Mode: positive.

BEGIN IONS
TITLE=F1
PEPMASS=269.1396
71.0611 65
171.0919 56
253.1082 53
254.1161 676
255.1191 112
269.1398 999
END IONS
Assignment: Tentatively CN=C1N(C)C(=O)C(=Cc2c[nH]c3ccccc23)N1C (C15H16N4O, [M+H]+). Eluted at 327 s.
Annotated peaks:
- m/z 71.0611 C3H7N2+
- m/z 171.0919 C11H11N2+ (C4H6N2O lost)
- m/z 253.1082 C14H13N4O+ (CH4 lost)
- m/z 269.1398 precursor

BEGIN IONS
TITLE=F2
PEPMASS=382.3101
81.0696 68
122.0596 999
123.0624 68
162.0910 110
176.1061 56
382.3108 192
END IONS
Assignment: Tentative composition C26H40NO+. Eluted at 669 s.
Annotated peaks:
- m/z 81.0696 C6H9+
- m/z 122.0596 C7H8NO+
- m/z 162.0910 C10H12NO+
- m/z 176.1061 C11H14NO+
- m/z 382.3108 precursor
Structure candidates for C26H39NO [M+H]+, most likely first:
- 0.12 4-anilino-2-tetradecylphenol, CCCCCCCCCCCCCCc1cc(Nc2ccccc2)ccc1O
- 0.05 4-[[(5Z,8Z,11Z,14Z)-icosa-5,8,11,14-tetraenyl]amino]phenol, CCCCCC=CCC=CCC=CCC=CCCCCNc1ccc(O)cc1
- 0.04 CC12CCC3C(CCC4CCCCC43C)C1CC(CNc1ccc(O)cc1)C2
- 0.79 none of these

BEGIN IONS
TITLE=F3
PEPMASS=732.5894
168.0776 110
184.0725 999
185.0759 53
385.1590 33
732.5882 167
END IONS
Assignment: Probably PC O-33:1, C41H82NO7P, as [M+H]+. Eluted at 981 s.
Annotated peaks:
- m/z 168.0776 C5H15NO3P+
- m/z 732.5882 precursor

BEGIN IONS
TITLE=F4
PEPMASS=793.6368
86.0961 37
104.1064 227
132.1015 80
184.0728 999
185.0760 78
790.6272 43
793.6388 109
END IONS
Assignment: C43H90N2O8P+; most likely C43H86NO8P as [M+NH4]+. No structure assigned. Eluted at 1022 s.
Annotated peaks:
- m/z 104.1064 C5H14NO+
- m/z 132.1015 C6H14NO2+
- m/z 793.6388 precursor

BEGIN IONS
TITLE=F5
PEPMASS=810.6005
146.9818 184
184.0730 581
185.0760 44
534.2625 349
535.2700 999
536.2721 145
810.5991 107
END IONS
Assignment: Tentative composition C46H85NO8P+. Much of the strong signal is not assigned to this ion. Eluted at 1237 s.

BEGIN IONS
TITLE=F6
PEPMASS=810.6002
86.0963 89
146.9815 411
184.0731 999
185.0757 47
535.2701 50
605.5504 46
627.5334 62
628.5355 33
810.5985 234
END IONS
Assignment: Ion formula C44H86NNaO8P+; adduct and structure open. A better scan would help confirm this. Eluted at 1297 s.
Annotated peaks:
- m/z 86.0963 C5H12N+
- m/z 146.9815 C2H5NaO4P+
- m/z 810.5985 precursor

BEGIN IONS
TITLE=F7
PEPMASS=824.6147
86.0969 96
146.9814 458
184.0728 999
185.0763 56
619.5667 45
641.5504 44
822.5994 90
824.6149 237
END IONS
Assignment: C47H87NO8P+; most likely C47H86NO8P as [M+H]+. No structure assigned. Likely class: Glycerophospholipids. A better scan would help confirm this. Eluted at 1299 s.
Annotated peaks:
- m/z 86.0969 C5H12N+
- m/z 619.5667 C40H75O4+
- m/z 641.5504 C42H73O4+
- m/z 824.6149 precursor

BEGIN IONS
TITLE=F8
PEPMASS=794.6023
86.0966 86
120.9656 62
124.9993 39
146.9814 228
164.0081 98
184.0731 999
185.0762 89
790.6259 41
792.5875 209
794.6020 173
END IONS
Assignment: Tentative composition C46H85NO7P+. Eluted at 1301 s.
Annotated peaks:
- m/z 86.0966 C5H12N+
- m/z 794.6020 precursor

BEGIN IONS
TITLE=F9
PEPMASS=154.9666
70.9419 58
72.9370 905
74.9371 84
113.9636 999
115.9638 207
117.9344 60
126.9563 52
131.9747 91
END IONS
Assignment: Likely inorganic or metal-containing ion. Eluted at 1370 s.

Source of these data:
Source: Mycale (sponge)
Study design: Marine sponges of many genera from several tropical locations were profiled by LC-MS/MS to study bromotyrosine alkaloids and their link to the microbiome. The design is observational, comparing sponge genera, with technical replicate injections per specimen.
Material: frozen sponge tissue
Method: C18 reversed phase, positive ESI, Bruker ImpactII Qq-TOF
Setting: Solomon Islands
Extract: dichloromethane-methanol (1:1)
Dataset: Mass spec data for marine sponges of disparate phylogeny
